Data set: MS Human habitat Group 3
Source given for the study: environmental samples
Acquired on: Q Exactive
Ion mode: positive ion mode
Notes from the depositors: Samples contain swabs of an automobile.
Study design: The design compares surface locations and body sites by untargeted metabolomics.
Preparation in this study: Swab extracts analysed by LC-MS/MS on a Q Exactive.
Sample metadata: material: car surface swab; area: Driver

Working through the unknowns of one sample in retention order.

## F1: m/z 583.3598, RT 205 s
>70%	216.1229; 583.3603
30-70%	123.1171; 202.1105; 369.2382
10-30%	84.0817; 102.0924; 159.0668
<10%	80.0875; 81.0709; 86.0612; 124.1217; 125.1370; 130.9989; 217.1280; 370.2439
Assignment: Fragments with one fitting formula: 159.0668 C8H7N4+, 123.1171 C9H15+.

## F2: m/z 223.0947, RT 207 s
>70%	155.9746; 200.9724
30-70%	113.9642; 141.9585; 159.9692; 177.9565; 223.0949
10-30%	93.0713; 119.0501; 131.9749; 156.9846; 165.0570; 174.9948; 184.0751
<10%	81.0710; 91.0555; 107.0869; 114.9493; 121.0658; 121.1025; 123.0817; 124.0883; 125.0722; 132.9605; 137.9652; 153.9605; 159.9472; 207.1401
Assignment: C10H16NaO4+; most likely C10H16O4 as [M+Na]+. No structure assigned. Some main peaks are unassigned, so the spectrum may be mixed.

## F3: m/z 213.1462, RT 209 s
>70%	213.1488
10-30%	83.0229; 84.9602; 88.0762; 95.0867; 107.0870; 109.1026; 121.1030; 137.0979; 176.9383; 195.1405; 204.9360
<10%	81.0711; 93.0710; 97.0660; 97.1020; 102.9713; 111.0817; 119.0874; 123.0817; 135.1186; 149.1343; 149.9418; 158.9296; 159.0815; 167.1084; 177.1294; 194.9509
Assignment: Not annotated.

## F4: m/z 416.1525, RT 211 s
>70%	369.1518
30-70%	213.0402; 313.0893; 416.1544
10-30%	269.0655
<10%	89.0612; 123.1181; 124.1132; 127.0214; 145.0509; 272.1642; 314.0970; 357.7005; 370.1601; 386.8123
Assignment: Ranked ion formulas (unconfirmed): C16H27NNaO10+ (69% of fragment height).

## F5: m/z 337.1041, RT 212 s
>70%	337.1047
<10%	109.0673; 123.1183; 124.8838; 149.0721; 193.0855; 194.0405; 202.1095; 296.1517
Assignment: Composition C18H18NaO5+; not identified further. This ion alone may not settle the call.

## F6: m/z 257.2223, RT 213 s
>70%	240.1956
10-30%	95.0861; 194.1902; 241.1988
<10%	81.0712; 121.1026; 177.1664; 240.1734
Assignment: Best ion formula, uncertain: C14H29N2O2+. This ion alone may not settle the call.
Peaks: 240.1956 C14H26NO2+; 194.1902 C13H24N+; 95.0861 C7H11+

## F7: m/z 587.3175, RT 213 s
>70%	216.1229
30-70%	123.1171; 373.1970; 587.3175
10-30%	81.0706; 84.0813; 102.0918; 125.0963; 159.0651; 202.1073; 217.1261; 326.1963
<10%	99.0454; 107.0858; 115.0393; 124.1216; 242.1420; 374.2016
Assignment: Fragments with one fitting formula: 125.0963 C8H13O+, 123.1171 C9H15+, 115.0393 C5H7O3+, 107.0858 C8H11+, 102.0918 C5H12NO+, 84.0813 C5H10N+, 81.0706 C6H9+.

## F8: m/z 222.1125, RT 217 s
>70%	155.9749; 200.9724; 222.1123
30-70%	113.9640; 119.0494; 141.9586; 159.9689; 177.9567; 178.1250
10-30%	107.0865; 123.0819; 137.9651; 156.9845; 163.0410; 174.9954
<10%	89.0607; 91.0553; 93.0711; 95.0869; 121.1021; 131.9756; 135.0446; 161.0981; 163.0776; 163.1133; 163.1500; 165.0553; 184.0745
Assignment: Composition C12H16NO3+; not identified further. This scan alone may not settle the call. Some main peaks are unassigned, so the spectrum may be mixed.

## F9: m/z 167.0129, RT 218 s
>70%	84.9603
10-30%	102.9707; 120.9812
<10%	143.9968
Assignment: Reads as inorganic or metal-containing ion.

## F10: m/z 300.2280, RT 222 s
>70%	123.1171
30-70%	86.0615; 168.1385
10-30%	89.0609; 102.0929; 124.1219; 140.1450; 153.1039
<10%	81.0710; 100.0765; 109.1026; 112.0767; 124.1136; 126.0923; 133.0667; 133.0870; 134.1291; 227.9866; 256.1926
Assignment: Fragments with one fitting formula: 168.1385 C10H18NO+, 126.0923 C7H12NO+, 123.1171 C9H15+, 112.0767 C6H10NO+, 100.0765 C5H10NO+.

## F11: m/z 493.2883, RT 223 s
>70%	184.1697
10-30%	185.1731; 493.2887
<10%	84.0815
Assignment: Best ion formula, uncertain: C24H42N2NaO7+. This ion alone may not settle the call.
Peaks: 493.2887 C24H42N2NaO7+ precursor; 184.1697 C11H22NO+; 84.0815 C5H10N+

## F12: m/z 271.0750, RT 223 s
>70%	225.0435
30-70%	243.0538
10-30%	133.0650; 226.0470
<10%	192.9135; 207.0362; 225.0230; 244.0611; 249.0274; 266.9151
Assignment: Reads as siloxane background ion.

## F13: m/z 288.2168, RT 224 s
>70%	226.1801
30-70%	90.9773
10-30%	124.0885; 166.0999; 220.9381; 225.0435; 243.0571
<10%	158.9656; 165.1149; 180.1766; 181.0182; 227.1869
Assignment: Best ion formula, uncertain: C15H30NO4+. Some main peaks are unassigned, so the spectrum may be mixed.

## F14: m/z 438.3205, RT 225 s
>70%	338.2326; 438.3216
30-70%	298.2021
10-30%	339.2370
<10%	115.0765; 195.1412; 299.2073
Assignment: Ranked ion formulas (unconfirmed): C25H44NO5+ (38% of fragment height).

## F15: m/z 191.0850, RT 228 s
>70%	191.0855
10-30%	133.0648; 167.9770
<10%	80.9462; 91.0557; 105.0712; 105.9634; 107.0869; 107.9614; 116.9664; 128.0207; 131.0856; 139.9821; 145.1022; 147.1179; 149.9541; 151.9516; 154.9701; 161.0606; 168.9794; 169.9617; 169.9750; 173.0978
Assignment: Best ion formula, uncertain: C15H11+. Possibly formed in the source.

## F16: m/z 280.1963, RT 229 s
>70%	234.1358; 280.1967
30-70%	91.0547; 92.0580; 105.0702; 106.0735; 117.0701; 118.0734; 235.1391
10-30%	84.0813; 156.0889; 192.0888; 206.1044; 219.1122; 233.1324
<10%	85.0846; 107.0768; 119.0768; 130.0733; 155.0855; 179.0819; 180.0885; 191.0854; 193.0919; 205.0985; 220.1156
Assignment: Unknown.

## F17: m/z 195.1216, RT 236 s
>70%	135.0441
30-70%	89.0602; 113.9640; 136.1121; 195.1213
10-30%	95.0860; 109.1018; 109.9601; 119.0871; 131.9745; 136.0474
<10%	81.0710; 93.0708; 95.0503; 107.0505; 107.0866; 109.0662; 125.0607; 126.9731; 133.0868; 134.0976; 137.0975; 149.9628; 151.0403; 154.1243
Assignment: Best ion formula, uncertain: C11H16NO2+. What was isolated is the M+1 isotope of that ion.

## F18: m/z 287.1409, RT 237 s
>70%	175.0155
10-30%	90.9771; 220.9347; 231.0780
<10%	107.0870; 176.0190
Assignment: Best ion formula, uncertain: C14H24O4P+.
Candidates for C14H23O4P [M+H]+, with the chance of each: dibutyl phenyl phosphate, CCCCOP(=O)(OCCCC)Oc1ccccc1 0.38; not listed 0.62
Peaks: 231.0780 C10H16O4P+; 175.0155 C6H8O4P+

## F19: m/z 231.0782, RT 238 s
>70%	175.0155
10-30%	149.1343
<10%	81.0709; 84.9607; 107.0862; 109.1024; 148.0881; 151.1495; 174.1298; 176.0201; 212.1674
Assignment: Ranked ion formulas (unconfirmed): C10H16O4P+ (39% of fragment height); C11H16ClO3+ (39% of fragment height). Mass differences fit C4H8 to 175.0155.
